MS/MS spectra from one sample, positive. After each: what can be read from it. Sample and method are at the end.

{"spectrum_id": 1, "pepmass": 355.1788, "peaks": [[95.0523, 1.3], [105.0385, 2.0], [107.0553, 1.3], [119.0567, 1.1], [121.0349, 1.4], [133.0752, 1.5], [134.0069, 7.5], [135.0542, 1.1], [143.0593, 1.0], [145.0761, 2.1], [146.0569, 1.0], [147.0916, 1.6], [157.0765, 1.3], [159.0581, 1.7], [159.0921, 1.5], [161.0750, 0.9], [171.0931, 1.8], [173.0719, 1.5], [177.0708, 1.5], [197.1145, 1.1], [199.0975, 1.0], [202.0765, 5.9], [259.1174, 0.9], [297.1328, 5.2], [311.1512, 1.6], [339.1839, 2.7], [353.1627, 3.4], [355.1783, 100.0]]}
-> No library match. Formula: undetermined. Low-mass fragments fit 147.0916 C9H11N2+, 145.0761 C9H9N2+. RT = 4.1 min

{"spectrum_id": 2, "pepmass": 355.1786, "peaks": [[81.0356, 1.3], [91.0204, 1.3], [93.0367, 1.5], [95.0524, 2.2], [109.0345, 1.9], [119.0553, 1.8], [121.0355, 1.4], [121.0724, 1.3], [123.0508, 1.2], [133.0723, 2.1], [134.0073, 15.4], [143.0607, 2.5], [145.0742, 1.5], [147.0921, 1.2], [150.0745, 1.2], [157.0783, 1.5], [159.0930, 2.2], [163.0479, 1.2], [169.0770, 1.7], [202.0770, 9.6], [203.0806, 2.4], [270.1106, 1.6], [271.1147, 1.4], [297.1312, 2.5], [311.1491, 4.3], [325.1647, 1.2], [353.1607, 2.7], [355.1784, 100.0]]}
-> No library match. Formula: undetermined. Low-mass fragments fit 147.0921 C9H11N2+, 143.0607 C9H7N2+. RT = 4.1 min

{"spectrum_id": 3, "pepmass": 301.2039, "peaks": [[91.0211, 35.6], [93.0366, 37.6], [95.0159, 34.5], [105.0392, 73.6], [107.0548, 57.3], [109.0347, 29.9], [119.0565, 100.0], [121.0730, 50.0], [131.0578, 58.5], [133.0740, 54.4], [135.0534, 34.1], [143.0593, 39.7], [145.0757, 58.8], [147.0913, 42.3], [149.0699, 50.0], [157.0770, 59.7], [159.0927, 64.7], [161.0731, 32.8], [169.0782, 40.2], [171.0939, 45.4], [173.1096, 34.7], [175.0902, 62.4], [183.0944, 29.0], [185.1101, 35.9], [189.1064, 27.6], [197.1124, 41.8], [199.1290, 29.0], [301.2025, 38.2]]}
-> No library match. Formula: undetermined. Low-mass fragments fit 147.0913 C9H11N2+, 145.0757 C9H9N2+. RT = 4.1 min

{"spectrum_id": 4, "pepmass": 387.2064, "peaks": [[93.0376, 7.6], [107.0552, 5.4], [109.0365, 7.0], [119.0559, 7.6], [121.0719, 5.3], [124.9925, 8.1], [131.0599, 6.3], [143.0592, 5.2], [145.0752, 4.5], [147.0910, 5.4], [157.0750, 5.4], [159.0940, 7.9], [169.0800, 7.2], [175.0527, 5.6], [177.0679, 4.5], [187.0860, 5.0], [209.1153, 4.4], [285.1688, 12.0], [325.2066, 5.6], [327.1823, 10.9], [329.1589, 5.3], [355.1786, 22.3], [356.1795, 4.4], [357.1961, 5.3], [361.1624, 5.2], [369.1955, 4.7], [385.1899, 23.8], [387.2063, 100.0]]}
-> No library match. Formula candidates: C17H31N4O4S+ 0.09. Mass differences fit H2O to 369.1955, CH2O to 357.1961, CH4O to 355.1786. Low-mass fragments fit 131.0599 C8H7N2+. RT = 4.1 min

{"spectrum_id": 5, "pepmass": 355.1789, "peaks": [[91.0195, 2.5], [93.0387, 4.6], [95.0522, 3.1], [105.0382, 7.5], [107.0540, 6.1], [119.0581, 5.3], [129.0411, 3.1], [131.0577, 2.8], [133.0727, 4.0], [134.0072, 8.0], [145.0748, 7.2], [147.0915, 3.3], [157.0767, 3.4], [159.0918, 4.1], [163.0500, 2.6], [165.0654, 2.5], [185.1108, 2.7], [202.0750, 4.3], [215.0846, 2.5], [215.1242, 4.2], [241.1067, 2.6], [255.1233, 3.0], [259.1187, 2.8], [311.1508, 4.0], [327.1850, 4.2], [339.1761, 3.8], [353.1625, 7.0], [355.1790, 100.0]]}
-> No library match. Formula: undetermined. Low-mass fragments fit 147.0915 C9H11N2+. RT = 4.2 min

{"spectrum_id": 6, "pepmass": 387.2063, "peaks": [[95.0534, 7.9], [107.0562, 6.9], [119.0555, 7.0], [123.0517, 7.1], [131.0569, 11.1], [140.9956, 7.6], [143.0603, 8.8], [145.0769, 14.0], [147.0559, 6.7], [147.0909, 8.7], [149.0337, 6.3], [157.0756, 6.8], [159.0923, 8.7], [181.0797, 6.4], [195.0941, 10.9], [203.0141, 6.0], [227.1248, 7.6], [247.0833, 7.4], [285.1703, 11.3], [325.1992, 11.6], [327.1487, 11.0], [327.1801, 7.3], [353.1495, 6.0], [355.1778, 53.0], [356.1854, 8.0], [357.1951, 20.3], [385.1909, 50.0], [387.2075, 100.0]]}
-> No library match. Formula: undetermined. Mass differences fit CH2O to 357.1951. Low-mass fragments fit 143.0603 C9H7N2+. RT = 4.2 min

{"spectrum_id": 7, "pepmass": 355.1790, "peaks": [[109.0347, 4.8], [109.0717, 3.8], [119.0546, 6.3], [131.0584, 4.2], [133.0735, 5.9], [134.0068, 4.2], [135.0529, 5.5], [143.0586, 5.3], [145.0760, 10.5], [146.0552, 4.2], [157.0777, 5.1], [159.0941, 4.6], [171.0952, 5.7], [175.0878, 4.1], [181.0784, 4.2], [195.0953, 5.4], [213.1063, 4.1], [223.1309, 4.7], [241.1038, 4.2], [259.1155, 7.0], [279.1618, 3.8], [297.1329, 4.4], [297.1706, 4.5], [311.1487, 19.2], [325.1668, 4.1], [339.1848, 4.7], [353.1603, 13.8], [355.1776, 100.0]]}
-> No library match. Formula: undetermined. Mass differences fit CH2O to 325.1668. Low-mass fragments fit 145.0760 C9H9N2+. RT = 4.2 min

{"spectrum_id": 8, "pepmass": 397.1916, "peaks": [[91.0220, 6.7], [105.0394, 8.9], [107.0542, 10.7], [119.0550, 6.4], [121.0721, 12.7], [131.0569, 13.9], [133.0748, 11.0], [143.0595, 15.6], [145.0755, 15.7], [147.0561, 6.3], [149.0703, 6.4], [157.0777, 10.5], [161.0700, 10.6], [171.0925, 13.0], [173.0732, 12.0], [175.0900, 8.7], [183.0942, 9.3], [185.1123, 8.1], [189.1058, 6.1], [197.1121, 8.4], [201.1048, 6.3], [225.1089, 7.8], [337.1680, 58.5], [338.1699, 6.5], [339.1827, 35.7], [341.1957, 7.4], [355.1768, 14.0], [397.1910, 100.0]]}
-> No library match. Formula: undetermined. Low-mass fragments fit 145.0755 C9H9N2+. RT = 4.2 min

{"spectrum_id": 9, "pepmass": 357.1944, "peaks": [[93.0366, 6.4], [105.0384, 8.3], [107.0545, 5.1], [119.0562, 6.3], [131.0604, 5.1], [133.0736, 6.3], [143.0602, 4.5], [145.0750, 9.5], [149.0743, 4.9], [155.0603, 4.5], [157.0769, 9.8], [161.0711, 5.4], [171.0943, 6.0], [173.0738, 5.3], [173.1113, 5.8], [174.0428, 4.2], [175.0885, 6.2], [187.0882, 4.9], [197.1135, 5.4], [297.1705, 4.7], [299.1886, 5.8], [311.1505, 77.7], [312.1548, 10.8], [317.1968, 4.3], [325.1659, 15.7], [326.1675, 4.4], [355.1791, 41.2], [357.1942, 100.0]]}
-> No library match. Formula: undetermined. Low-mass fragments fit 143.0602 C9H7N2+, 131.0604 C8H7N2+. RT = 4.2 min

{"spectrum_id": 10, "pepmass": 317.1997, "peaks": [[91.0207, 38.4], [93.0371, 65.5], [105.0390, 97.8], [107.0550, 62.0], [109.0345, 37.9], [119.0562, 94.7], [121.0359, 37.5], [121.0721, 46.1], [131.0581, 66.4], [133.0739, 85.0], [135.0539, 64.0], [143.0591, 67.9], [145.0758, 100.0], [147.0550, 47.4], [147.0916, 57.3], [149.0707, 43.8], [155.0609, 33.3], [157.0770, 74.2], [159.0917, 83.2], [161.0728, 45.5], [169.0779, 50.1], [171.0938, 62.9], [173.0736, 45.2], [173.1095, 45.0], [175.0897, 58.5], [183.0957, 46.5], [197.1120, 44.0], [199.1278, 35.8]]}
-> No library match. Formula: undetermined. Low-mass fragments fit 155.0609 C10H7N2+, 147.0916 C9H11N2+, 145.0758 C9H9N2+. RT = 4.2 min

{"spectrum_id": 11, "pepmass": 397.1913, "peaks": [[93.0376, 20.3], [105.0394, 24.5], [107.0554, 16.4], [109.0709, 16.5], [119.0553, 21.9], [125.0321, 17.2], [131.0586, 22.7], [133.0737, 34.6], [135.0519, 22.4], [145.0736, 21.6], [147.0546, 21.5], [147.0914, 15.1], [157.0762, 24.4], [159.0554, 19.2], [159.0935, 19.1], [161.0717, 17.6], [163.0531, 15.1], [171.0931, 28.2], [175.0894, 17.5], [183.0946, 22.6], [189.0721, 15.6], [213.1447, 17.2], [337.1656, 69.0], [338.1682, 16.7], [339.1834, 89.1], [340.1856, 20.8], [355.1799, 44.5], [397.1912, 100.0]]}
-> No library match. Formula: undetermined. Mass differences fit C2H2O to 355.1799. Low-mass fragments fit 147.0914 C9H11N2+. RT = 4.2 min

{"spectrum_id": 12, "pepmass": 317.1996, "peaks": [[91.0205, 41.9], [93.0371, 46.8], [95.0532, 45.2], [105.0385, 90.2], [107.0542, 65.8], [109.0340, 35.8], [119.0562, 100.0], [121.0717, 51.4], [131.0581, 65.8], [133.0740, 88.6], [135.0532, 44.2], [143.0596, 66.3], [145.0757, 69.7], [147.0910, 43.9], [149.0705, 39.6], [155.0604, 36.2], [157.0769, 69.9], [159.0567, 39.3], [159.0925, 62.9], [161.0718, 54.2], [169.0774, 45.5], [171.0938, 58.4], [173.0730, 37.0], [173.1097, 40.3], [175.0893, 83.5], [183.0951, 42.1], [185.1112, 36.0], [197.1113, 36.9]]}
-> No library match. Formula: undetermined. Low-mass fragments fit 145.0757 C9H9N2+. RT = 4.2 min

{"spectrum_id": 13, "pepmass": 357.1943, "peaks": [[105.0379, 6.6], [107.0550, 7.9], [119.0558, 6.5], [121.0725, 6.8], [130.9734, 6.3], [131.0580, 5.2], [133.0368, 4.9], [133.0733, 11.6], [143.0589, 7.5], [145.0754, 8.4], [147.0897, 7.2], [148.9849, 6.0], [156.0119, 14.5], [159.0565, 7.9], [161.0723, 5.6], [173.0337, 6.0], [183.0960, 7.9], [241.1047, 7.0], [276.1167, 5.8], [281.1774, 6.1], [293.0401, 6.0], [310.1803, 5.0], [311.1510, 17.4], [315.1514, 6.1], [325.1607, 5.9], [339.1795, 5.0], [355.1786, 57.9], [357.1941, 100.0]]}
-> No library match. Formula candidates: C17H30N2O4P+ 0.14. Mass differences fit C2H6O to 311.1510. RT = 4.2 min

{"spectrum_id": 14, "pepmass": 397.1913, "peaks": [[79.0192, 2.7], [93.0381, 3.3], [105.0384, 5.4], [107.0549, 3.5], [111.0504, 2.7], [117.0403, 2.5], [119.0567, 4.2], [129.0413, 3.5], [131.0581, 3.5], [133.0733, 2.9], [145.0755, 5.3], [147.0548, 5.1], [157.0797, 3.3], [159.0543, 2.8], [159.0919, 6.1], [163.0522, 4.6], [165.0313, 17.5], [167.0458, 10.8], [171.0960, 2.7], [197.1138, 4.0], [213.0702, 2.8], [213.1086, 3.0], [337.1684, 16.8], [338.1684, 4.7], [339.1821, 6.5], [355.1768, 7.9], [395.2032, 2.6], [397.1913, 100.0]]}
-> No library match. Formula: undetermined. Mass differences fit C2H4O2 to 337.1684. Low-mass fragments fit 145.0755 C9H9N2+. RT = 4.3 min

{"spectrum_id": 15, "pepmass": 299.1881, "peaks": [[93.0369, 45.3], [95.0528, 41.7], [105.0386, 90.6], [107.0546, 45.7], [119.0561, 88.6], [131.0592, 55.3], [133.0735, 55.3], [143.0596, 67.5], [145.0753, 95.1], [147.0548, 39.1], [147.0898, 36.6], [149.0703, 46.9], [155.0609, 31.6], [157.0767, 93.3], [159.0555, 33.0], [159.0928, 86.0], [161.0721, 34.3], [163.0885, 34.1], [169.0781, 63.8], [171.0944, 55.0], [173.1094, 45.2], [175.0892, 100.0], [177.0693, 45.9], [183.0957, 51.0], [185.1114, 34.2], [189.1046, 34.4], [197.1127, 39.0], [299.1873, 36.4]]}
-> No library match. Formula: undetermined. Low-mass fragments fit 155.0609 C10H7N2+, 147.0548 C8H7N2O+. RT = 4.3 min

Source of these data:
Source: Sarcophyton glaucum
Acquired on: maXis
Sample: setting: marine, 5-30 m depth; method: C18 reverse phase, ESI positive, maXis; extract: dichloromethane-methanol (1:1); material: soft coral, dried
Project: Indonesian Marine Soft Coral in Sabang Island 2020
